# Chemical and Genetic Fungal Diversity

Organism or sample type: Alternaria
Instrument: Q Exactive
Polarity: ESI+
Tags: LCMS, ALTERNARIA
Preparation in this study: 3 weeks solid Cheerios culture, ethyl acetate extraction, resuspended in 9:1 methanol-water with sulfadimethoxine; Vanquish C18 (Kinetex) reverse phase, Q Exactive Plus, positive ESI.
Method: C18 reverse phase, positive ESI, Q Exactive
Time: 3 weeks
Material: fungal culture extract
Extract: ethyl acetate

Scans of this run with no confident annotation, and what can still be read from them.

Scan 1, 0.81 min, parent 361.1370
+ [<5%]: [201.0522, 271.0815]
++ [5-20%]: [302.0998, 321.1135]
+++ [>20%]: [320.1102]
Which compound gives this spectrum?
Best ion formula, uncertain: C16H22N2NaO6+. Another ion of the same compound would help confirm this. Confidence 0.59.
Peak assignments: 320.1102 C14H19NNaO6+ loss of C2H3N; 302.0998 C14H17NNaO5+ loss of C2H5NO

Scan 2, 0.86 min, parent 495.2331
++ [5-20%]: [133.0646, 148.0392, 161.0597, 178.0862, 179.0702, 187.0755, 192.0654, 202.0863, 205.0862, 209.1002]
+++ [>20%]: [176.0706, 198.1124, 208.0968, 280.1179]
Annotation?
Candidate ion formulas, none certain: C24H35N2O9+ (97% of fragment height). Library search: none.

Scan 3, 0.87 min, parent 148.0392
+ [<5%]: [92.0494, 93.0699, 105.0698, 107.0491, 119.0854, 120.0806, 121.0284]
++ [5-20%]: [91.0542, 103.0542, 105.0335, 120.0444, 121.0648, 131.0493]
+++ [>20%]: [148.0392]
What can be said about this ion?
Ion formula C8H6NO2+; adduct and structure open.

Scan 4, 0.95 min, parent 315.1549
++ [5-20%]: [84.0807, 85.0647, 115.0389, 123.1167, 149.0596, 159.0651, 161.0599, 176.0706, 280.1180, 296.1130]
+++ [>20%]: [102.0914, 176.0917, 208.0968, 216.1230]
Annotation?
Best ion formula, uncertain: C14H23N2O6+. Confidence 0.62.
Peak assignments: 280.1180 C14H18NO5+ loss of H2O + NH3; 216.1230 C10H18NO4+ loss of C4H5NO2; 208.0968 C11H14NO3+; 176.0917 C7H14NO4+; 161.0599 C10H9O2+; 159.0651 C7H11O4+; 149.0596 C9H9O2+; 123.1167 C9H15+; 115.0389 C5H7O3+; 102.0914 C5H12NO+; 85.0647 C5H9O+; 84.0807 C5H10N+

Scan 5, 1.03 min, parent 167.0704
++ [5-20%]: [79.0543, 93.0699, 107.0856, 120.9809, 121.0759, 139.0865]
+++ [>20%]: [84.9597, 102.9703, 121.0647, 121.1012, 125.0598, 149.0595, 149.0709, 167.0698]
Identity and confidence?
Ion formula C9H11O3+; adduct and structure open.

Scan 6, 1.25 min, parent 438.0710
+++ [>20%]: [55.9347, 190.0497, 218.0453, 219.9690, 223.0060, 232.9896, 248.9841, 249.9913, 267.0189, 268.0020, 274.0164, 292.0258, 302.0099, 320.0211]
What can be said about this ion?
Likely metal adduct ion. Confidence 0.58.

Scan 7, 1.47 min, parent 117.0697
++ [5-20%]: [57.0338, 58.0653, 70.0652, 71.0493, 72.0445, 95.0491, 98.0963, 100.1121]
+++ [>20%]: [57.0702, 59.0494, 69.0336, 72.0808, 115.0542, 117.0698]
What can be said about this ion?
By mass alone: 115.0542 C9H7+. Formula: undetermined. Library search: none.

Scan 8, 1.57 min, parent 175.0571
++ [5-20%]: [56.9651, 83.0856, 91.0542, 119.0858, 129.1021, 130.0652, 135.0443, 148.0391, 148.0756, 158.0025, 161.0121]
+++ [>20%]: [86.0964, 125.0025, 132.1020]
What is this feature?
By mass alone: 91.0542 C7H7+. Formula: undetermined. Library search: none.

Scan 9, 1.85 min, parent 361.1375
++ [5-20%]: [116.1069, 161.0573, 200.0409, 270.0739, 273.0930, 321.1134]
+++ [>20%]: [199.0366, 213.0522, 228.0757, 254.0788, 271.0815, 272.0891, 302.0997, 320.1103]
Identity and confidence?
Best ion formula, uncertain: C16H22N2NaO6+. Another ion of the same compound would help confirm this. Confidence 0.73.
Peak assignments: 320.1103 C14H19NNaO6+ loss of C2H3N; 302.0997 C14H17NNaO5+ loss of C2H5NO; 272.0891 C13H15NNaO4+ loss of C3H7NO2; 271.0815 C13H14NNaO4+•; 270.0739 C13H13NNaO4+ loss of C3H9NO2; 254.0788 C13H13NNaO3+; 228.0757 C12H13NaO3+•; 213.0522 C11H10NaO3+; 199.0366 C10H8NaO3+; 161.0573 C8H10NaO2+; 116.1069 C6H14NO+

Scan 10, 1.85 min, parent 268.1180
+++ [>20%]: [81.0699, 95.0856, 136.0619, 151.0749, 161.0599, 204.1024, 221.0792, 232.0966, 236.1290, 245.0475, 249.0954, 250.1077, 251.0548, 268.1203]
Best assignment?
Best ion formula, uncertain: C13H18NO5+. Confidence 0.76.
Peak assignments: 268.1203 C13H18NO5+ precursor; 250.1077 C13H16NO4+ loss of H2O; 232.0966 C13H14NO3+ loss of 2 H2O; 204.1024 C12H14NO2+ loss of CH2O2 + H2O; 161.0599 C10H9O2+; 151.0749 C9H11O2+; 95.0856 C7H11+; 81.0699 C6H9+

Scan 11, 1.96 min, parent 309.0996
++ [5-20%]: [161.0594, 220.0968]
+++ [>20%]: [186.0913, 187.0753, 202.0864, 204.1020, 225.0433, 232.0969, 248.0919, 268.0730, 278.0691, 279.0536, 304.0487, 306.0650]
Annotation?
Formula: undetermined. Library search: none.

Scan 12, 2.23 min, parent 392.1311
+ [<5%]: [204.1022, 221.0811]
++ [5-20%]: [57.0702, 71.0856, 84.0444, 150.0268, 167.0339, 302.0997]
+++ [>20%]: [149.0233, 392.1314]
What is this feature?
By mass alone: 84.0444 C4H6NO+, 71.0856 C5H11+, 57.0702 C4H9+. Candidate ion formulas, none certain: C17H23NNaO8+ (90% of fragment height). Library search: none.

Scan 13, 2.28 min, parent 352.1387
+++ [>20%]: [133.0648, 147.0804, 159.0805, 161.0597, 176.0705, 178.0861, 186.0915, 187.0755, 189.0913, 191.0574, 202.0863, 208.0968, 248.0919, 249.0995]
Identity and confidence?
Ion C17H22NO7+, likely [M+H]+ of C17H21NO7; structure open. Confidence 0.88.
Peak assignments: 249.0995 C13H15NO4+•; 248.0919 C13H14NO4+; 208.0968 C11H14NO3+; 202.0863 C12H12NO2+; 191.0574 C10H9NO3+•; 189.0913 C12H13O2+; 187.0755 C12H11O2+; 186.0915 C12H12NO+; 178.0861 C10H12NO2+; 176.0705 C10H10NO2+; 161.0597 C10H9O2+; 159.0805 C11H11O+; 147.0804 C10H11O+; 133.0648 C9H9O+

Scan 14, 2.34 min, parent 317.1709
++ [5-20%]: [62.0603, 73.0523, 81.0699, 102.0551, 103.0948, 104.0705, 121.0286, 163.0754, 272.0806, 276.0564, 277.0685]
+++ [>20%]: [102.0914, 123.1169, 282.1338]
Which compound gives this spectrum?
Best ion formula, uncertain: C14H25N2O6+. Confidence 0.50.
Peak assignments: 282.1338 C14H20NO5+ loss of H2O + NH3; 163.0754 C10H11O2+; 123.1169 C9H15+; 121.0286 C7H5O2+; 104.0705 C4H10NO2+; 102.0914 C5H12NO+; 102.0551 C4H8NO2+; 81.0699 C6H9+; 62.0603 C2H8NO+

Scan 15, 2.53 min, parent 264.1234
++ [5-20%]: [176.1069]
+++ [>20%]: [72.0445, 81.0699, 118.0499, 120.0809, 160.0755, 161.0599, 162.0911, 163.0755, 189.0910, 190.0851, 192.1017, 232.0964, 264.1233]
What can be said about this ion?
Best ion formula, uncertain: C14H18NO4+. Confidence 0.81.
Peak assignments: 264.1233 C14H18NO4+ precursor; 232.0964 C13H14NO3+ loss of CH4O; 192.1017 C11H14NO2+ loss of C3H4O2; 189.0910 C12H13O2+ loss of C2H5NO2; 176.1069 C11H14NO+ loss of C3H4O3; 163.0755 C10H11O2+; 162.0911 C10H12NO+; 161.0599 C10H9O2+; 160.0755 C10H10NO+; 120.0809 C8H10N+; 118.0499 C4H8NO3+; 81.0699 C6H9+; 72.0445 C3H6NO+

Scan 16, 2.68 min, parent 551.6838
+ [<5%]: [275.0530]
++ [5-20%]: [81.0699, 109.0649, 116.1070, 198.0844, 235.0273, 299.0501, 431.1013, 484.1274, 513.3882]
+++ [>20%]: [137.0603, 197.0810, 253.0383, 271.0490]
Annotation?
By mass alone: 137.0603 C8H9O2+, 116.1070 C6H14NO+, 109.0649 C7H9O+, 81.0699 C6H9+. Formula: undetermined. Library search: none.

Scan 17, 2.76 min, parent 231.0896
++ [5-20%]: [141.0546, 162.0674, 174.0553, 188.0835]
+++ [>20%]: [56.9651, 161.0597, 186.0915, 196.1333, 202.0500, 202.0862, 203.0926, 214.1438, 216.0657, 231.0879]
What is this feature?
Mass differences fit HNCO to 188.0835. Formula: undetermined. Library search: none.

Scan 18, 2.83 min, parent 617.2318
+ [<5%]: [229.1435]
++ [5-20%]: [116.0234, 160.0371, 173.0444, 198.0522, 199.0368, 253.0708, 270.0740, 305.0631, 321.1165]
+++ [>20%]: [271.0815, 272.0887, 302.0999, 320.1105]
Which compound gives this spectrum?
Candidate ion formulas, none certain: C28H38N2NaO12+ (100% of fragment height). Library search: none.

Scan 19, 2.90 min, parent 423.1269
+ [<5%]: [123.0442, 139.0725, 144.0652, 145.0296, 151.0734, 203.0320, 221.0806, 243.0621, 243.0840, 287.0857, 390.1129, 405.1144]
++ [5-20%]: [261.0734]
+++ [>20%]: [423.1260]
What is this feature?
Mass differences fit C6H10O5 to 261.0734. By mass alone: 144.0652 C6H10NO3+, 123.0442 C7H7O2+. Formula: undetermined. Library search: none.

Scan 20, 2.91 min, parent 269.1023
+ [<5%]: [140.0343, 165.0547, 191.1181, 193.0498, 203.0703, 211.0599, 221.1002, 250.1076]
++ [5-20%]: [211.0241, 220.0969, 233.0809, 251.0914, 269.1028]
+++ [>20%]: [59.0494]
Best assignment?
Best ion formula, uncertain: C13H17O6+. Confidence 0.61.
Peak assignments: 269.1028 C13H17O6+ precursor; 251.0914 C13H15O5+ loss of H2O; 233.0809 C13H13O4+ loss of 2 H2O; 211.0599 C10H11O5+ loss of C3H6O; 211.0241 C9H7O6+ loss of C4H10; 165.0547 C9H9O3+; 59.0494 C3H7O+

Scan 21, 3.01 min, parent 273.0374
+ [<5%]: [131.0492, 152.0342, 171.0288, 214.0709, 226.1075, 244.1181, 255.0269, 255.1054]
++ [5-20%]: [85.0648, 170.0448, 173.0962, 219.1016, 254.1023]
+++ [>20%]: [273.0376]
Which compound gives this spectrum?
Ion formula C12H10NaO6+; adduct and structure open. Another ion of the same compound would help confirm this.

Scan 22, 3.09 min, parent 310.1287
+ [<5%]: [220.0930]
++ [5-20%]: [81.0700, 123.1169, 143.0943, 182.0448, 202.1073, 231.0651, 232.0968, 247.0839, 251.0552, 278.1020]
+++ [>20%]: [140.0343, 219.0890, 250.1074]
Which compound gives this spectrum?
Ion C15H20NO6+, likely [M+H]+ of C15H19NO6; structure open. Confidence 0.79.
Peak assignments: 278.1020 C14H16NO5+ loss of CH4O; 251.0552 C12H11O6+ loss of C3H9N; 250.1074 C13H16NO4+ loss of C2H4O2; 247.0839 C13H13NO4+•; 232.0968 C13H14NO3+ loss of C2H6O3; 231.0651 C13H11O4+ loss of C2H9NO2; 219.0890 C12H13NO3+•; 202.1073 C9H16NO4+; 182.0448 C8H8NO4+; 140.0343 C6H6NO3+; 123.1169 C9H15+; 81.0700 C6H9+

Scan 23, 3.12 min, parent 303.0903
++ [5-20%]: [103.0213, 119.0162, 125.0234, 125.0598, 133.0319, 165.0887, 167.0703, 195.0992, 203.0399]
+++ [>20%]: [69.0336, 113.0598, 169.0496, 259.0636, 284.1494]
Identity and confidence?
By mass alone: 169.0496 C8H9O4+, 125.0598 C7H9O2+, 125.0234 C6H5O3+, 113.0598 C6H9O2+, 69.0336 C4H5O+. Formula: undetermined. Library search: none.

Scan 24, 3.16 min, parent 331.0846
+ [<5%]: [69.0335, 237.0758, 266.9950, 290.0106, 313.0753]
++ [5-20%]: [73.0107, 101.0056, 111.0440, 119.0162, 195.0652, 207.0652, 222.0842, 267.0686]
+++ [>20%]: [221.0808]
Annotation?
Best ion formula, uncertain: C14H19O7S+. Confidence 0.51.
Peak assignments: 267.0686 C13H15O4S+ loss of CH2O2 + H2O; 221.0808 C12H13O4+; 207.0652 C11H11O4+; 195.0652 C10H11O4+; 119.0162 C4H7O2S+; 111.0440 C6H7O2+; 101.0056 C4H5OS+; 73.0107 C3H5S+; 69.0335 C4H5O+

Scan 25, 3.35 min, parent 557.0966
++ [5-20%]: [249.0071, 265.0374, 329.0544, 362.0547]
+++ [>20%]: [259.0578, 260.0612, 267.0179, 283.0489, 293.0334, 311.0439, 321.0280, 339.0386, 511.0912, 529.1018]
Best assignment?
Mass differences fit CO to 529.1018, CH2O2 to 511.0912. Formula: undetermined. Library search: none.

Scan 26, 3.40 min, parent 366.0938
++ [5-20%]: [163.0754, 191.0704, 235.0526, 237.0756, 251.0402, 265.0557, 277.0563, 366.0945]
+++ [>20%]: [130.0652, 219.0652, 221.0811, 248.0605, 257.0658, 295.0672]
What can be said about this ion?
By mass alone: 130.0652 C9H8N+. Commonly read as 130.0652 (indole methylene), though other structures fit. Formula: undetermined. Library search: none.

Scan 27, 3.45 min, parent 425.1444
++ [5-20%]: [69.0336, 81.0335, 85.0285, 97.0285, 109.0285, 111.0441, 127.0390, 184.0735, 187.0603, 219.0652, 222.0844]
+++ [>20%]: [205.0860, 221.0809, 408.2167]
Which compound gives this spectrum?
Ion C20H25O10+, likely [M+H]+ of C20H24O10; structure open. Confidence 0.78.
Peak assignments: 221.0809 C12H13O4+; 219.0652 C12H11O4+; 205.0860 C12H13O3+; 187.0603 C8H11O5+; 184.0735 C9H12O4+•; 127.0390 C6H7O3+; 111.0441 C6H7O2+; 109.0285 C6H5O2+; 97.0285 C5H5O2+; 85.0285 C4H5O2+; 81.0335 C5H5O+; 69.0336 C4H5O+

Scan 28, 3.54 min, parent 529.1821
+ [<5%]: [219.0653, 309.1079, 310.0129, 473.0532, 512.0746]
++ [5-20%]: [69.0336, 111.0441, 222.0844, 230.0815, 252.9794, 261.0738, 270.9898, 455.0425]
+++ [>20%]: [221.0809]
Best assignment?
By mass alone: 111.0441 C6H7O2+, 69.0336 C4H5O+. Formula: undetermined. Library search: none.

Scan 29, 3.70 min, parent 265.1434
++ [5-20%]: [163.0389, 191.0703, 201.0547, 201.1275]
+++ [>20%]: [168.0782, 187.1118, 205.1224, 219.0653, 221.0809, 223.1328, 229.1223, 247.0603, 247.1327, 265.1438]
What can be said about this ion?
Ion C15H21O4+, likely [M+H]+ of C15H20O4; structure open. Confidence 0.84.
Peak assignments: 265.1438 C15H21O4+ precursor; 247.1327 C15H19O3+ loss of H2O; 229.1223 C15H17O2+ loss of 2 H2O; 223.1328 C13H19O3+ loss of C2H2O; 221.0809 C12H13O4+ loss of C3H8; 205.1224 C13H17O2+ loss of C2H4O2; 201.1275 C14H17O+ loss of CH2O2 + H2O; 191.0703 C11H11O3+ loss of C4H10O; 187.1118 C13H15O+ loss of C2H6O3; 168.0782 C9H12O3+•; 163.0389 C9H7O3+
